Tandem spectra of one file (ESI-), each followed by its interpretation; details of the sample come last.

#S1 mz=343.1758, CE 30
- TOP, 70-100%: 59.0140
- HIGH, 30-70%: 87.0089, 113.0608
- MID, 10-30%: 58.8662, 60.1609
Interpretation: Ion formula C17H27O7-; adduct and structure open. The spectrum may be mixed. Retention 592 s.
Peaks: 59.0140 = C2H3O2- | 87.0089 = C3H3O3- | 113.0608 = C6H9O2-

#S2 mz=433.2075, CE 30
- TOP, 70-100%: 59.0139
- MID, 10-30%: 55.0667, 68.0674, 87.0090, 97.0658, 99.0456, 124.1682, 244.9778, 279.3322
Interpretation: Ion formula C20H33O10-; adduct and structure open. A better scan would help confirm this. The spectrum may be mixed. Retention 593 s.
Peaks: 59.0139 = C2H3O2- | 87.0090 = C3H3O3- | 97.0658 = C6H9O- | 99.0456 = C5H7O2-

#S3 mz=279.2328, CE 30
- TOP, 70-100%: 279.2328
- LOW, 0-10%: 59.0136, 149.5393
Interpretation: Ion formula C18H31O2-; adduct and structure open. Another ion of the same compound would help confirm this. Retention 593 s.
Peaks: 59.0136 = C2H3O2- | 279.2328 = C18H31O2- precursor

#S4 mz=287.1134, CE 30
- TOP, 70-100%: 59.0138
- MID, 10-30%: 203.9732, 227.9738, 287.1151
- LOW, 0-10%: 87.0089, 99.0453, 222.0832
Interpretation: Ion formula probably C13H19O7-. The spectrum may be mixed. Retention 590 s.
Peaks: 59.0138 = C2H3O2- | 87.0089 = C3H3O3- | 99.0453 = C5H7O2- | 287.1151 = C13H19O7- precursor

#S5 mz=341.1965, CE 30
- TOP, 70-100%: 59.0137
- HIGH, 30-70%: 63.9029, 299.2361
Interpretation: Ion formula probably C18H29O6-. The spectrum may be mixed. Retention 590 s.

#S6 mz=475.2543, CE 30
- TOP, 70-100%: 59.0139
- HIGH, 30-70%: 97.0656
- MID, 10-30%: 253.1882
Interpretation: Ion formula probably C23H39O10-. A better scan would help confirm this. Retention 590 s.
Peaks: 59.0139 = C2H3O2- | 97.0656 = C6H9O-

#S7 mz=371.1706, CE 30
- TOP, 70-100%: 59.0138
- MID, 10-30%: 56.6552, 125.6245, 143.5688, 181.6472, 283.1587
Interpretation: Ion formula C18H27O8-; adduct and structure open. A better scan would help confirm this. Some main peaks are unassigned, so the spectrum may be mixed. The spectrum may be mixed. Retention 590 s.

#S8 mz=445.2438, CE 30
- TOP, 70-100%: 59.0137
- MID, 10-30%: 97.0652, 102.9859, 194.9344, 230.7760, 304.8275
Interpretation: Ion formula probably C22H37O9-. The spectrum may be mixed. Retention 590 s.
Peaks: 59.0137 = C2H3O2- | 97.0652 = C6H9O-

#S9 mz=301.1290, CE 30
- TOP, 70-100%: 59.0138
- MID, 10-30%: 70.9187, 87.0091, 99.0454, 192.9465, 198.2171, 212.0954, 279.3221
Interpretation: Ion formula C14H21O7-; adduct and structure open. A better scan would help confirm this. The spectrum may be mixed. Retention 590 s.
Peaks: 59.0138 = C2H3O2- | 87.0091 = C3H3O3- | 99.0454 = C5H7O2-

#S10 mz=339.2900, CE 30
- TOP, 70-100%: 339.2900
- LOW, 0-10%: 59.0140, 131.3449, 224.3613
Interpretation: Ion formula C21H39O3-; adduct and structure open. A better scan would help confirm this. The spectrum may be mixed. Retention 593 s.

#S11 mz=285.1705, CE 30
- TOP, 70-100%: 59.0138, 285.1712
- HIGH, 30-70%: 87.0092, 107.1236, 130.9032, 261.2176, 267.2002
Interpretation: Ion formula probably C15H25O5-. A better scan would help confirm this. The spectrum may be mixed. Retention 593 s.
Peaks: 59.0138 = C2H3O2- | 87.0092 = C3H3O3- | 285.1712 = C15H25O5- precursor

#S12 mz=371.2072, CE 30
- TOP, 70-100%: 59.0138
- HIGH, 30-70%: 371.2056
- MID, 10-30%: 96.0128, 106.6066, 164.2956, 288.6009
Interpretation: Ion formula C19H31O7-; adduct and structure open. A better scan would help confirm this. The spectrum may be mixed. Retention 592 s.

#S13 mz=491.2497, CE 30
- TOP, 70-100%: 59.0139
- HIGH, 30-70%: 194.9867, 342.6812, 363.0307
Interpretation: Ion formula probably C23H39O11-. Another ion of the same compound would help confirm this. Some main peaks are unassigned, so the spectrum may be mixed. The spectrum may be mixed. Retention 592 s.

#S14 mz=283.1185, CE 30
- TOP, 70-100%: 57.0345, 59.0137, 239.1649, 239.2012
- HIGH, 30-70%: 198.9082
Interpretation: Ion formula C14H19O6-; adduct and structure open. A better scan would help confirm this. The spectrum may be mixed. Retention 591 s.

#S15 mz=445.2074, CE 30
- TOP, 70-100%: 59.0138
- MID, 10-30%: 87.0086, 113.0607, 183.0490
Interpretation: Ion formula probably C21H33O10-. The spectrum may be mixed. Retention 592 s.
Peaks: 59.0138 = C2H3O2- | 87.0086 = C3H3O3- | 113.0607 = C6H9O2-

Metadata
Organism: Caenorhabditis elegans
Acquired on: Thermo Orbitrap ID-X Tribrid
Genotype: wild type
Medium: NGM plates with OP50, 51 mM NaCl
Material: whole worms (day 1 adults)
Time: day 1 adult
Method: negative mode lipidomics, C18
This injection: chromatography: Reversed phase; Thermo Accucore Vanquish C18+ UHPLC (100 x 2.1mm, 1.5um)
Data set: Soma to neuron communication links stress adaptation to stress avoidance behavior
